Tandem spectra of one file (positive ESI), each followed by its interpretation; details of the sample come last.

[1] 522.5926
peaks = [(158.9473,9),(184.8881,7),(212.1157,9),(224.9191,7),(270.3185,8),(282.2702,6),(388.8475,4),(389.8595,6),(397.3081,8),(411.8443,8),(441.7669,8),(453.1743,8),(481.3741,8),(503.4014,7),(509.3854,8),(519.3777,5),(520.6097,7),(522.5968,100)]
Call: Best ion formula, uncertain: C36H76N+. A better scan would help confirm this. RT = 9.7 min

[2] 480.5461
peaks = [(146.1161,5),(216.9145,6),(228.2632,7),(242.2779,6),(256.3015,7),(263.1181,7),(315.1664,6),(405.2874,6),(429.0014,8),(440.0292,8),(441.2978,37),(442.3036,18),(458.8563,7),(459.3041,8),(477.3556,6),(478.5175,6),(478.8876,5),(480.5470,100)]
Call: Best ion formula, uncertain: C33H70N+. A better scan would help confirm this. RT = 11.3 min

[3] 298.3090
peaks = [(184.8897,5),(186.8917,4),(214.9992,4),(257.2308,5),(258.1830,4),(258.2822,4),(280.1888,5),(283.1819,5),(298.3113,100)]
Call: Best ion formula, uncertain: C19H40NO+. A better scan would help confirm this. RT = 10.0 min

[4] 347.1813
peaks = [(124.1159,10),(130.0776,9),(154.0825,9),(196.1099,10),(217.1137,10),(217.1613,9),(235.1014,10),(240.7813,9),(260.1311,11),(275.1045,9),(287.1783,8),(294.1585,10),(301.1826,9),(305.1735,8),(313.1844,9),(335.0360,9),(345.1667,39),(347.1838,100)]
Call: Best ion formula, uncertain: C18H28NaO5+. Another ion of the same compound would help confirm this. RT = 3.1 min

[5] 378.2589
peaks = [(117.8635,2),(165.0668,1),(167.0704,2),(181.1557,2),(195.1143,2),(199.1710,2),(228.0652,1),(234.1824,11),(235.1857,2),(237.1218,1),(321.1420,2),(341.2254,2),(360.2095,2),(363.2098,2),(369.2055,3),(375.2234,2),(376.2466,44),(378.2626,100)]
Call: Best ion formula, uncertain: C20H37NNaO4+. RT = 4.1 min

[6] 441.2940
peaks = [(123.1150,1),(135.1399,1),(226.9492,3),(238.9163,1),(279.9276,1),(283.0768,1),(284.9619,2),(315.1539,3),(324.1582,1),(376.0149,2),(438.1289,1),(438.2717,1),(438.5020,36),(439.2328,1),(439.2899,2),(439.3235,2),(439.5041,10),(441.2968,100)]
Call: Best ion formula, uncertain: C26H42NaO4+. RT = 10.8 min

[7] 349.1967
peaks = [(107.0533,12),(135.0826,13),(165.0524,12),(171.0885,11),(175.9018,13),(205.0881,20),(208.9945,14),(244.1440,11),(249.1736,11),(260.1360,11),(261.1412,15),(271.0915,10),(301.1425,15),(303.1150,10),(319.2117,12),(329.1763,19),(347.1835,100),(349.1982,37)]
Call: Composition C18H30NaO5+; not identified further. A better scan would help confirm this. RT = 3.2 min

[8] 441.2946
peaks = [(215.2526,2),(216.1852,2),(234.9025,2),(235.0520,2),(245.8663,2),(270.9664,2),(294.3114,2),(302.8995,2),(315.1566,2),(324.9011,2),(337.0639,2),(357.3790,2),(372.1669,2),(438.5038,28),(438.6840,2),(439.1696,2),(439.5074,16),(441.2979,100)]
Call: Best ion formula, uncertain: C26H42NaO4+. A better scan would help confirm this. RT = 11.3 min

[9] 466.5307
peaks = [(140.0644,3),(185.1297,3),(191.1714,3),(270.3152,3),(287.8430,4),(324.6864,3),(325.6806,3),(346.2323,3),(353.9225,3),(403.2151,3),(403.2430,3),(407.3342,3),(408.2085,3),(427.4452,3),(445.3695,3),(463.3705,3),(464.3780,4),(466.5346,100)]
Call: Best ion formula, uncertain: C32H68N+. A better scan would help confirm this. RT = 9.6 min

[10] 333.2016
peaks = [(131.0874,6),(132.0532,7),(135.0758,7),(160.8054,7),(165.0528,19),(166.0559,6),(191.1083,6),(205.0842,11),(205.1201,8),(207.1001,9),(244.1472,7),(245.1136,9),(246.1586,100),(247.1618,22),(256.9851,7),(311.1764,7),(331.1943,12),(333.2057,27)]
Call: C18H30NaO4+; most likely C18H30O4 as [M+Na]+. No structure assigned. A better scan would help confirm this. Confidence 0.73. RT = 5.3 min

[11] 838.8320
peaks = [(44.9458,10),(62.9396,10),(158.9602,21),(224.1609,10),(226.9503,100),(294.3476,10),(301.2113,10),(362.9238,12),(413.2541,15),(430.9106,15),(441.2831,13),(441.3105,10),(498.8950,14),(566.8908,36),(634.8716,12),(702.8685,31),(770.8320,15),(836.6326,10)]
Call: Likely salt cluster ion: C12H8O20F6Na11+. A better scan would help confirm this. Confidence 0.86. RT = 11.4 min

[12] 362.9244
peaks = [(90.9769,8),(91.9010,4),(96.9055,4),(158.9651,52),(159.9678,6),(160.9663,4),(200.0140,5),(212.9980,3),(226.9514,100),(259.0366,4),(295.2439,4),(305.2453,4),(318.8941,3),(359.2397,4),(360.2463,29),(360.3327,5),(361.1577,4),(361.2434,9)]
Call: Likely inorganic or metal-containing ion. Confidence 0.80. RT = 11.7 min

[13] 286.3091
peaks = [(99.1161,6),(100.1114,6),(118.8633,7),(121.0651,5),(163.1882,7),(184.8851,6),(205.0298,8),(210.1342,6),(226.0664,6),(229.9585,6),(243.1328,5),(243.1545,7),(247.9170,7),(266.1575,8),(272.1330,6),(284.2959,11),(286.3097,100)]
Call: Best ion formula, uncertain: C18H40NO+. A better scan would help confirm this. RT = 8.0 min

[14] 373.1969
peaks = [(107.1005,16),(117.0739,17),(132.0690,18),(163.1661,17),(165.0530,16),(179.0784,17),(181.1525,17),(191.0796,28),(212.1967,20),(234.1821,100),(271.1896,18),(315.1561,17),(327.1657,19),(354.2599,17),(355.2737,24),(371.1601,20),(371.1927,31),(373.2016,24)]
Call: Best ion formula, uncertain: C20H30NaO5+. A better scan would help confirm this. Some main peaks are unassigned, so the spectrum may be mixed. RT = 4.0 min

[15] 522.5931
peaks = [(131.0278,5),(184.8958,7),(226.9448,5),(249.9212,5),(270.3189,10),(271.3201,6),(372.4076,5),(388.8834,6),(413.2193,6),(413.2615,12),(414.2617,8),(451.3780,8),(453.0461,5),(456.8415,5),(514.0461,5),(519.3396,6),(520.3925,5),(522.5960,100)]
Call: Best ion formula, uncertain: C36H76N+. A better scan would help confirm this. RT = 10.2 min

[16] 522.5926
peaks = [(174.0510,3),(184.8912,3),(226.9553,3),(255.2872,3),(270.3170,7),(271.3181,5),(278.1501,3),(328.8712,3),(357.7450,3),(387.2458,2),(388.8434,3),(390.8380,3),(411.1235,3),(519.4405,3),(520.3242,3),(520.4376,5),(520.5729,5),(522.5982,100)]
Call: Best ion formula, uncertain: C36H76N+. A better scan would help confirm this. RT = 11.8 min

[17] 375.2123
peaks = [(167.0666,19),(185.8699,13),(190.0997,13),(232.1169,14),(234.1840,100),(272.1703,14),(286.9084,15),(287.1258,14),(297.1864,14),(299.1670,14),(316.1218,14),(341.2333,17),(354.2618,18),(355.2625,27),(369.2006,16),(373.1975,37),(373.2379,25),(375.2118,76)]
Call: Best ion formula, uncertain: C20H32NaO5+. Another ion of the same compound would help confirm this. Some main peaks are unassigned, so the spectrum may be mixed. RT = 4.1 min

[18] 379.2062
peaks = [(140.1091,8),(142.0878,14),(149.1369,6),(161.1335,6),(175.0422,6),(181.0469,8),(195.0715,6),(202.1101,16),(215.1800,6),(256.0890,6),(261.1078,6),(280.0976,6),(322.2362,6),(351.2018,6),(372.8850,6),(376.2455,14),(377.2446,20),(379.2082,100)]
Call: Best ion formula, uncertain: C23H32NaOS+. Another ion of the same compound would help confirm this. RT = 5.6 min

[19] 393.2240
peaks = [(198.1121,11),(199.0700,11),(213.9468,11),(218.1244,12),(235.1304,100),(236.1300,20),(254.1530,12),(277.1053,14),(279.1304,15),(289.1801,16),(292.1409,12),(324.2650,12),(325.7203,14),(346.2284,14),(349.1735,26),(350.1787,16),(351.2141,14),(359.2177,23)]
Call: Best ion formula, uncertain: C20H34NaO6+. A better scan would help confirm this. RT = 5.4 min

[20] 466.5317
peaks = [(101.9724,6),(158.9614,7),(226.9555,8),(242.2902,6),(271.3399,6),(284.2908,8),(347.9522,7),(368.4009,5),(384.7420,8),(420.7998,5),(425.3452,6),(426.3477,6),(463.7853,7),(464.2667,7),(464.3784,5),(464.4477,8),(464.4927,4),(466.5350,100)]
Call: Best ion formula, uncertain: C32H68N+. A better scan would help confirm this. RT = 11.1 min

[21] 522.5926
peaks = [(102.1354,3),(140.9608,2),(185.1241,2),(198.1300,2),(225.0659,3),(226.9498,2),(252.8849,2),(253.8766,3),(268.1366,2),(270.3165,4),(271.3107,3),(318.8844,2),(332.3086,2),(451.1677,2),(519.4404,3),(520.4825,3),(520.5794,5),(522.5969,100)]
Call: Best ion formula, uncertain: C36H76N+. A better scan would help confirm this. RT = 11.3 min

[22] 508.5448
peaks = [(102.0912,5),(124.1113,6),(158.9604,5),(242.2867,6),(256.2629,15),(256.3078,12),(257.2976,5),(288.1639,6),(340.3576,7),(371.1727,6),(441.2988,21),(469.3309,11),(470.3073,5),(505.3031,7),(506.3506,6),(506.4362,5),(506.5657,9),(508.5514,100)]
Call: Best ion formula, uncertain: C34H70NO+. A better scan would help confirm this. RT = 11.5 min

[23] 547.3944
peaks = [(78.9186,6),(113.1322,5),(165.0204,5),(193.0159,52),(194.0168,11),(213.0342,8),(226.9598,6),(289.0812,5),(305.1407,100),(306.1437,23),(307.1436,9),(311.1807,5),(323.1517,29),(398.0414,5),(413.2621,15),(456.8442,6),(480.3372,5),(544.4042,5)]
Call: C33H55O6+; most likely C33H54O6 as [M+H]+. No structure assigned. Confidence 0.76. RT = 10.4 min.
Structure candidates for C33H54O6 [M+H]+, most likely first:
  Tris(2-ethylhexyl)trimellitate, CCCCC(CC)COC(=O)c1ccc(C(=O)OCC(CC)CCCC)c(C(=O)OCC(CC)CCCC)c1 (20%)
  tris(2-methylheptyl) benzene-1,2,4-tricarboxylate, CCCCCC(C)COC(=O)c1ccc(C(=O)OCC(C)CCCCC)c(C(=O)OCC(C)CCCCC)c1 (18%)
  trioctyl benzene-1,2,4-tricarboxylate, CCCCCCCCOC(=O)c1ccc(C(=O)OCCCCCCCC)c(C(=O)OCCCCCCCC)c1 (17%)
  CCCCCC(C)COC(=O)c1ccc(C(=O)OCCC(C)CCCC)c(C(=O)OCCCCC(C)CC)c1 (8%)
  other (37%)

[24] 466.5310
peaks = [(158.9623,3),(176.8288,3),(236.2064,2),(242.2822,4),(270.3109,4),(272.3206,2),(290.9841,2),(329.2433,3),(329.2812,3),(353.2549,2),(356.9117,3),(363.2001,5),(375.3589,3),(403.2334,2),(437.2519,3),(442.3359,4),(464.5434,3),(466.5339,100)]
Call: Best ion formula, uncertain: C32H68N+. A better scan would help confirm this. RT = 10.1 min

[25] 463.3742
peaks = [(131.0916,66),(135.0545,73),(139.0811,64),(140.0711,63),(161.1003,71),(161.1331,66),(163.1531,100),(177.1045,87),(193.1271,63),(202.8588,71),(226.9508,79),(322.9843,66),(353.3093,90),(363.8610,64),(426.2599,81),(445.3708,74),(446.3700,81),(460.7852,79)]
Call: Best ion formula, uncertain: C29H51O4+. A better scan would help confirm this. Some main peaks are unassigned, so the spectrum may be mixed. RT = 9.3 min

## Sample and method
Organism or sample type: Cyanobacteria
Mass spectrometer: maXis
Preparation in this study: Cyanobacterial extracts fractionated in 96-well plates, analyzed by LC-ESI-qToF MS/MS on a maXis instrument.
Method: LC-ESI-qToF MS/MS, maXis
Study: Cyanobacteria
